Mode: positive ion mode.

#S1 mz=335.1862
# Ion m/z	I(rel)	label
81.071	23	C6H9+
95.086	21	C7H11+
107.086	15	C8H11+
109.102	17	C8H13+
159.117	18	C12H15+ loss of C7H12O5
165.092	19	C10H13O2+ loss of C9H14O3
253.196	35
257.155	14	C17H21O2+ loss of C2H6O3
271.207	24
281.191	19
299.166	24	C19H23O3+ loss of 2 H2O
299.202	100
317.176	30	C19H25O4+ loss of H2O
317.213	16
Assignment: Composition C19H27O5+; not identified further. Estimated probability 0.99. Retention 14.2 min.

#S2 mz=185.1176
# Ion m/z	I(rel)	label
69.071	57	C5H9+ loss of C5H8O3
81.071	40	C6H9+ loss of C4H8O3
83.086	66	C6H11+ loss of C4H6O3
93.071	41	C7H9+ loss of C3H8O3
95.086	23	C7H11+ loss of C3H6O3
97.066	27	C6H9O+ loss of C4H8O2
107.086	52	C8H11+ loss of C2H6O3
109.065	22	C7H9O+ loss of C3H8O2
111.081	22	C7H11O+ loss of C3H6O2
121.102	71	C9H13+ loss of CH2O2 + H2O
123.117	53	C9H15+ loss of CH2O3
139.112	25	C9H15O+ loss of CH2O2
149.133	100
167.144	44
Assignment: C10H17O3+; most likely C10H16O3 as [M+H]+. No structure assigned. Estimated probability 0.90. Retention 14.9 min.

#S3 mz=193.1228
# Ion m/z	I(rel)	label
67.055	28	C5H7+ loss of C7H10O2
79.055	20	C6H7+ loss of C6H10O2
81.071	56	C6H9+ loss of C6H8O2
91.055	19	C7H7+ loss of C5H10O2
93.071	54	C7H9+ loss of C5H8O2
95.086	73	C7H11+ loss of C5H6O2
105.071	23	C8H9+ loss of C4H8O2
107.086	22	C8H11+ loss of C4H6O2
109.102	36	C8H13+ loss of C4H4O2
119.086	30	C9H11+ loss of C3H6O2
133.102	67	C10H13+ loss of C2H4O2
147.117	44	C11H15+ loss of CH2O2
175.149	100
193.123	26	C12H17O2+ precursor
Assignment: Composition C12H17O2+; not identified further. Estimated probability 1.00. Retention 14.7 min.

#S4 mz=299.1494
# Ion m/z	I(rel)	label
81.071	25	C6H9+
95.086	28	C7H11+
107.086	26	C8H11+ loss of C7H12O6
109.066	28	C7H9O+ loss of C8H14O5
109.102	28	C8H13+ loss of C7H10O6
111.045	100	C6H7O2+ loss of C9H16O4
111.081	74	C7H11O+ loss of C8H12O5
113.060	81	C6H9O2+ loss of C9H14O4
121.102	29	C9H13+ loss of C6H10O6
123.081	24	C8H11O+ loss of C7H12O5
147.118	23	C11H15+ loss of C4H8O6
175.113	45	C12H15O+ loss of C3H8O5
193.123	41	C12H17O2+ loss of C3H6O4
221.118	43	C13H17O3+ loss of C2H6O3
Assignment: C15H23O6+; most likely C15H22O6 as [M+H]+. No structure assigned. Estimated probability 0.75. Retention 14.6 min.

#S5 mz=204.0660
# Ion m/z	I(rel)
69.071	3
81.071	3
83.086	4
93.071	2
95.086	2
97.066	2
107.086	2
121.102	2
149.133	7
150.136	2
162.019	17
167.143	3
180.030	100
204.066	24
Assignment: Composition C11H10NO3+; not identified further. This scan alone may not settle the call. Some main peaks are unassigned, so the spectrum may be mixed. Retention 14.6 min.

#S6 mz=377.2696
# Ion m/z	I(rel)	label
81.071	13	C6H9+
95.086	13	C7H11+
105.071	18	C8H9+
133.102	15	C10H13+
145.102	13	C11H13+
147.117	14	C11H15+
159.117	42	C12H15+
161.133	18	C12H17+
173.133	14	C13H17+
199.149	13	C15H19+ loss of C8H18O4
281.227	13	C21H29+ loss of C2H8O4
323.238	30	C23H31O+ loss of 3 H2O
341.249	100	C23H33O2+ loss of 2 H2O
359.259	18	C23H35O3+ loss of H2O
Assignment: Tentatively Norcholic acid, CC(CC(=O)O)C1CCC2C3C(O)CC4CC(O)CCC4(C)C3CC(O)C12C (C23H38O5, [M+H-H2O]+). Likely class: Steroids and steroid derivatives. Estimated probability 0.57. Retention 14.3 min.
Structure candidates, most likely first: 0.57 Norcholic acid, CC(CC(=O)O)C1CCC2C3C(O)CC4CC(O)CCC4(C)C3CC(O)C12C as [M+H-H2O]+; 0.06 Noravicholic acid, CC(CC(=O)O)C1C(O)CC2C3C(O)CC4CC(O)CCC4(C)C3CCC21C as [M+H-H2O]+; 0.05 CC(CC(=O)O)C1CCC2C3C=CC4CC(O)CCC4(C)C3CC(O)C12C as [M+H]+; 0.03 Norhyocholic acid, CC(CC(=O)O)C1CCC2C3C(O)C(O)C4CC(O)CCC4(C)C3CCC12C as [M+H-H2O]+; 0.29 none of these

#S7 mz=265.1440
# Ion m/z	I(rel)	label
81.071	36	C6H9+ loss of C9H12O4
95.086	39	C7H11+ loss of C8H10O4
107.086	41	C8H11+ loss of C7H10O4
122.097	100
123.081	34	C8H11O+ loss of C7H10O3
135.081	38	C9H11O+ loss of C6H10O3
159.117	32	C12H15+ loss of C3H6O4
201.128	35	C14H17O+ loss of CH2O2 + H2O
205.123	34	C13H17O2+ loss of C2H4O2
219.136	32
221.167	36
229.123	53	C15H17O2+ loss of 2 H2O
247.170	39
265.146	65	C15H21O4+ precursor
Assignment: Composition C15H21O4+; not identified further. Estimated probability 1.00. Retention 14.6 min.
Structure candidates, most likely first: 0.17 artemisinin, CC1CCC2C(C)C(=O)OC3OC4(C)CCC1C32OO4 as [M+H-H2O]+; 0.05 Burrodin, C=C1C(=O)OC2CC(C)C3C(O)CC(=O)C3(C)CC12 as [M+H]+; 0.78 none of these

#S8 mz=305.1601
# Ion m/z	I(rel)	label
71.050	23	C4H7O+
95.086	9	C7H11+
97.066	100	C6H9O+
99.045	12	C5H7O2+
109.102	4	C8H13+ loss of C6H12O7
113.060	23	C6H9O2+ loss of C8H16O5
115.076	6	C6H11O2+ loss of C8H14O5
123.081	12	C8H11O+ loss of C6H14O6
125.060	31	C7H9O2+ loss of C7H16O5
131.071	6	C6H11O3+ loss of C8H14O4
155.107	10	C9H15O2+ loss of C5H10O5
205.160	7
223.170	8
305.158	13
Assignment: Tentative composition C14H25O7+. Estimated probability 0.63. Retention 14.2 min.

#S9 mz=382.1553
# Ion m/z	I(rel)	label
72.082	2
182.050	18	C6H8N5S+
194.050	12	C7H8N5S+ loss of C9H16O4
236.038	8	C11H10NO3S+ loss of C5H14N4O
237.042	11
250.113	100
251.115	3
268.049	2
307.112	2
308.115	11
335.107	3
336.110	22
337.106	3
382.156	28	C16H24N5O4S+ precursor
Assignment: Tentatively CSc1nc(NCC=C(C)C)c2ncn(C3OC(CO)C(O)C3O)c2n1 or a related isomer (C16H23N5O4S, [M+H]+). Likely class: Purine nucleosides. Estimated probability 0.52. Retention 14.5 min.
Structure candidates for C16H23N5O4S [M+H]+, most likely first: 0.41 CSc1nc(NCC=C(C)C)c2ncn(C3OC(CO)C(O)C3O)c2n1; 0.59 none of these

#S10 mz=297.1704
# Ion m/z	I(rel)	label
67.055	23	C5H7+
81.071	55	C6H9+
83.086	16	C6H11+
95.086	65	C7H11+
107.086	17	C8H11+ loss of C8H14O5
109.102	51	C8H13+ loss of C8H12O5
121.102	27	C9H13+ loss of C7H12O5
123.117	37	C9H15+ loss of C7H10O5
135.117	23	C10H15+ loss of C6H10O5
147.117	16	C11H15+ loss of C5H10O5
243.212	19
251.162	17
261.222	47
279.233	100
Assignment: Composition C16H25O5+; not identified further. This scan alone may not settle the call. Estimated probability 0.94. Retention 14.5 min.

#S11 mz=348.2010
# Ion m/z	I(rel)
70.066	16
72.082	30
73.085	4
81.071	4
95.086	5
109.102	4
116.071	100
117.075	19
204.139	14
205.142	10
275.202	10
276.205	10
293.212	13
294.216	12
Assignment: Small ions: 116.071 C5H10NO2+, 72.082 C4H10N+, 70.066 C4H8N+. Formula candidates: C20H30NO2S+ (72% of fragment height). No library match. Retention 14.3 min.

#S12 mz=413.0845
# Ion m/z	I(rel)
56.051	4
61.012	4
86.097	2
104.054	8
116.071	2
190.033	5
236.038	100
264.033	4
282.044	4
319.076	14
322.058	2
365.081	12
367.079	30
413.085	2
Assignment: Tentative composition C19H18NaO9+. Another ion of the same compound would help confirm this. Some main peaks are unassigned, so the spectrum may be mixed. Retention 14.4 min.

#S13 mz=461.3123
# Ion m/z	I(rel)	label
69.071	3
83.086	5	C6H11+
93.071	3
95.086	3
97.065	4	C6H9O+
107.086	3
109.102	3
111.081	4	C7H11O+
121.102	3
149.133	50	C11H17+
167.143	100	C11H19O+
185.154	94	C11H21O2+
213.149	3
231.160	12	C12H23O4+
Assignment: Tentative composition C24H45O8+. Estimated probability 0.81. Retention 14.9 min.

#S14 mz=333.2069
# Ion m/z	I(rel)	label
67.055	21	C5H7+
81.071	53	C6H9+
95.086	75	C7H11+
109.102	49	C8H13+
121.102	29	C9H13+
123.117	32	C9H15+
133.102	26	C10H13+
135.117	20	C10H15+ loss of C10H14O4
241.196	26	C18H25+ loss of C2H4O4
261.222	37	C18H29O+ loss of C2O3
269.191	48	C19H25O+ loss of CH2O2 + H2O
279.233	81
287.202	100	C19H27O2+ loss of CH2O2
333.207	21	C20H29O4+ precursor
Assignment: C20H29O4+; most likely C20H28O4 as [M+H]+. No structure assigned. Estimated probability 0.80. Retention 14.6 min.
Structure candidates for C20H28O4 [M+H]+, most likely first: 0.09 Gibberellin A12, C=C1CC23CC1CCC2C1(C)CCCC(C)(C(=O)O)C1C3C(=O)O; 0.03 pinusolidic acid, C=C1CCC2C(C)(C(=O)O)CCCC2(C)C1CCC1=CCOC1=O; 0.88 none of these

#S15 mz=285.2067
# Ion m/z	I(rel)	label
71.086	44	C5H11+
81.071	33	C6H9+
95.086	44	C7H11+ loss of C9H18O4
99.081	61	C6H11O+ loss of C10H18O3
107.086	100	C8H11+ loss of C8H18O4
109.102	30	C8H13+ loss of C8H16O4
113.060	27	C6H9O2+ loss of C10H20O2
119.086	36	C9H11+ loss of C7H18O4
121.102	40	C9H13+ loss of C7H16O4
123.081	27	C8H11O+ loss of C8H18O3
133.102	41	C10H13+ loss of C6H16O4
147.118	24	C11H15+ loss of C5H14O4
203.144	24	C14H19O+ loss of C2H10O3
203.180	50	C15H23+ loss of CH6O4
Assignment: C16H29O4+; most likely C16H28O4 as [M+H]+. No structure assigned. Estimated probability 0.78. Retention 14.5 min.

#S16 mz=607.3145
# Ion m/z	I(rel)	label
148.076	18	C9H10NO+
166.087	100	C9H12NO2+
166.145	1
167.090	1
168.102	1
180.102	8	C10H14NO2+
273.161	10	C16H21N2O2+
277.217	1
287.140	2
291.171	9	C16H23N2O3+
303.171	2
305.150	2
357.146	1
482.230	1
Assignment: Tentative composition C33H43N4O7+. Likely class: Tetrapyrroles and derivatives. Estimated probability 0.88. Retention 14.6 min.

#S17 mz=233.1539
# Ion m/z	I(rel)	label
81.071	20	C6H9+ loss of C9H12O2
95.086	21	C7H11+ loss of C8H10O2
107.086	18	C8H11+ loss of C7H10O2
111.045	26	C6H7O2+ loss of C9H14
131.086	18	C10H11+ loss of C5H10O2
145.102	23	C11H13+ loss of C4H8O2
159.117	20	C12H15+ loss of C3H6O2
177.092	18	C11H13O2+ loss of C4H8
187.149	41	C14H19+ loss of CH2O2
191.071	100
215.108	28
215.144	29	C15H19O+ loss of H2O
217.144	22
233.154	76	C15H21O2+ precursor
Assignment: Composition C15H21O2+; not identified further. Estimated probability 1.00. Retention 14.3 min.

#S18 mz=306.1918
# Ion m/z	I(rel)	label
71.050	14	C4H7O+
85.066	27	C5H9O+
97.066	40	C6H9O+
98.069	10
101.061	11	C5H9O2+
111.081	9	C7H11O+ loss of C7H17NO5
113.060	100	C6H9O2+ loss of C8H19NO4
131.086	33	C10H11+ loss of C4H17NO6
145.102	15	C11H13+ loss of C3H15NO6
149.097	28	C10H13O+ loss of C4H15NO5
163.112	12	C11H15O+ loss of C3H13NO5
167.107	13	C10H15O2+ loss of C4H13NO4
191.107	34	C12H15O2+ loss of C2H13NO4
209.118	39	C12H17O3+ loss of C2H11NO3
Assignment: C14H28NO6+; most likely C14H24O6 as [M+NH4]+. No structure assigned. Estimated probability 0.85. Retention 14.2 min.

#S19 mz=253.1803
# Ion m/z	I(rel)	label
95.086	60	C7H11+ loss of C8H14O3
97.065	51	C6H9O+ loss of C9H16O2
107.086	56	C8H11+ loss of C7H14O3
109.102	58	C8H13+ loss of C7H12O3
113.060	91	C6H9O2+ loss of C9H16O
115.076	100	C6H11O2+ loss of C9H14O
121.102	56	C9H13+ loss of C6H12O3
123.081	67	C8H11O+ loss of C7H14O2
125.097	71	C8H13O+ loss of C7H12O2
133.102	52	C10H13+ loss of C5H12O3
189.128	55	C13H17O+ loss of C2H8O2
217.123	64
225.092	78
235.134	92
Assignment: C15H25O3+; most likely C15H24O3 as [M+H]+. No structure assigned. Estimated probability 0.84. Retention 14.5 min.

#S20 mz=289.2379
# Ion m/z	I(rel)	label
69.071	80	C5H9+
81.071	66	C6H9+
83.086	78	C6H11+
93.071	40	C7H9+ loss of C9H24O4
95.086	81	C7H11+ loss of C9H22O4
97.102	100	C7H13+ loss of C9H20O4
109.102	50	C8H13+ loss of C8H20O4
111.118	44	C8H15+ loss of C8H18O4
121.102	63	C9H13+ loss of C7H20O4
133.102	40	C10H13+ loss of C6H20O4
135.117	62	C10H15+ loss of C6H18O4
147.117	36	C11H15+ loss of C5H18O4
161.133	36
217.196	68	C16H25+ loss of H8O4
Assignment: C16H33O4+; most likely C16H32O4 as [M+H]+. No structure assigned. Likely class: Fatty Acyls. Estimated probability 1.00. Retention 14.9 min.
Structure candidates for C16H32O4 [M+H]+, most likely first: 0.13 10,16-dihydroxyhexadecanoic acid, O=C(O)CCCCCCCCC(O)CCCCCCO; 0.05 9,16-dihydroxy-palmitic acid, O=C(O)CCCCCCCC(O)CCCCCCCO; 0.03 11,16-dihydroxyhexadecanoic acid, O=C(O)CCCCCCCCCC(O)CCCCCO; 0.79 none of these

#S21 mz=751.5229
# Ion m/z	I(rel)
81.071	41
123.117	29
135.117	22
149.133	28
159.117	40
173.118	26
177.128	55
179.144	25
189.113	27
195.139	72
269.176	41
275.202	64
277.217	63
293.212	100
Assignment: Small ions: 159.117 C12H15+, 149.133 C11H17+, 135.117 C10H15+, 123.117 C9H15+, 81.071 C6H9+. Formula candidates: C39H75O13+ (100% of fragment height). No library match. Retention 14.2 min.

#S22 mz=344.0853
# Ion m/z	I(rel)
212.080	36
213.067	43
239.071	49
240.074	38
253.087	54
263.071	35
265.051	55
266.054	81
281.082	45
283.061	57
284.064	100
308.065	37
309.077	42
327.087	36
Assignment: Tentative composition C18H15O7+. What was isolated is the M+1 isotope of that ion. Retention 14.5 min.

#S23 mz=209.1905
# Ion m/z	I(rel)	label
85.066	11	C5H9O+ loss of C9H16
93.071	11	C7H9+ loss of C7H16O
95.050	13	C6H7O+ loss of C8H18
95.086	20	C7H11+ loss of C7H14O
107.086	14	C8H11+ loss of C6H14O
109.065	100	C7H9O+ loss of C7H16
109.102	29	C8H13+ loss of C6H12O
121.102	20	C9H13+ loss of C5H12O
135.081	38
135.117	17	C10H15+ loss of C4H10O
145.102	15
163.112	45
173.133	15
191.144	37
Assignment: C14H25O+; most likely C14H24O as [M+H]+. No structure assigned. Estimated probability 0.87. Retention 14.4 min.

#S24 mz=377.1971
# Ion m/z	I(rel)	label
81.071	36	C6H9+
95.050	37	C6H7O+
95.086	37	C7H11+
109.065	57	C7H9O+
121.102	32	C9H13+
123.045	100	C7H7O2+
145.102	29	C11H13+
173.133	47	C13H17+
201.128	65	C14H17O+ loss of C7H12O5
219.138	37	C14H19O2+ loss of C7H10O4
277.160	28	C20H21O+ loss of CH8O5
295.170	46	C20H23O2+ loss of CH6O4
323.166	45	C21H23O3+ loss of 3 H2O
341.176	29	C21H25O4+ loss of 2 H2O
Assignment: Tentatively CC1CC2=C(CC3C(C)(CCC4(O)C(C)(C)C5OC5C(=O)C34C)O2)C(=O)O1 or a related isomer (C21H28O6, [M+H]+). Estimated probability 0.51. Retention 14.4 min.
Structure candidates for C21H28O6 [M+H]+, most likely first: 0.22 CC1CC2=C(CC3C(C)(CCC4(O)C(C)(C)C5OC5C(=O)C34C)O2)C(=O)O1; 0.78 none of these

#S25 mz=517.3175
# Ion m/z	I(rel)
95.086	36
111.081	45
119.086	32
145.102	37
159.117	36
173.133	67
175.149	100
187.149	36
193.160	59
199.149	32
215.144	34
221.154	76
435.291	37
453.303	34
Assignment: Precursor loses CH2O2 + H2O to 453.303. Small ions: 173.133 C13H17+, 159.117 C12H15+, 145.102 C11H13+, 119.086 C9H11+, 111.081 C7H11O+, 95.086 C7H11+. No formula scored well. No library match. Retention 14.9 min.

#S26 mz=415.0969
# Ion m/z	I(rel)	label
81.071	3
95.086	3
109.102	3
120.081	4
123.081	3
137.097	2
146.061	22	C9H8NO+
224.038	8
268.028	79	C11H10NO5S+ loss of C9H9NO
326.085	3
341.097	6	C18H17N2O3S+ loss of C2H2O3
351.081	10	C19H15N2O3S+ loss of CH2O2 + H2O
369.091	100	C19H17N2O4S+ loss of CH2O2
370.094	4
Assignment: Tentative composition C20H19N2O6S+. Estimated probability 0.78. Retention 14.7 min.

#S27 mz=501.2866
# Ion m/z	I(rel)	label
95.086	33	C7H11+
119.086	38	C9H11+
133.102	27	C10H13+
145.102	45	C11H13+
157.102	26	C12H13+
159.117	46	C12H15+
161.133	27	C12H17+
173.133	32	C13H17+
185.133	100	C14H17+
187.149	74	C14H19+
199.149	64	C15H19+
205.123	36	C13H17O2+
245.154	26	C16H21O2+
437.269	42
Assignment: C29H41O7+; most likely C29H40O7 as [M+H]+. No structure assigned. Estimated probability 0.82. Retention 14.8 min.

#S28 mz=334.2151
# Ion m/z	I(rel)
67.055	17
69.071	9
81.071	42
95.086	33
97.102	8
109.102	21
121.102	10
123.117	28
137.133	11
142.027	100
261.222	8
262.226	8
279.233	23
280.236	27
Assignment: Small ions: 137.133 C10H17+, 123.117 C9H15+, 121.102 C9H13+, 109.102 C8H13+, 97.102 C7H13+, 95.086 C7H11+, 81.071 C6H9+, 69.071 C5H9+, 67.055 C5H7+. No formula scored well. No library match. Retention 14.9 min.

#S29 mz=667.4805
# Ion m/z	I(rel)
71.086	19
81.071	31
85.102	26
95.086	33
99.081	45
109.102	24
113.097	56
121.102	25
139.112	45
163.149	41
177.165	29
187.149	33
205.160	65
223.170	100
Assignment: Formula candidates: C38H67O9+ (100% of fragment height). If right, neutral C38H66O9, [M+H]+. Assuming C38H67O9+: main product ions: 223.170 C14H23O2+, 205.160 C14H21O+, 187.149 C14H19+, 177.165 C13H21+, 163.149 C12H19+, 139.112 C9H15O+, 121.102 C9H13+, 113.097 C7H13O+, 109.102 C8H13+, 99.081 C6H11O+, 95.086 C7H11+, 85.102 C6H13+, 81.071 C6H9+, 71.086 C5H11+. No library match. Retention 14.8 min.

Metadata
Organism: Mus musculus
Mass spectrometer: Q-Exactive
Study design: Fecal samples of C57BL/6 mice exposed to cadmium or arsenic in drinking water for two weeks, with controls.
Strain: C57BL/6
Method: nanoLC Q-Exactive positive DDA
Time: 2 weeks exposure
Material: feces
Medium: drinking water
Data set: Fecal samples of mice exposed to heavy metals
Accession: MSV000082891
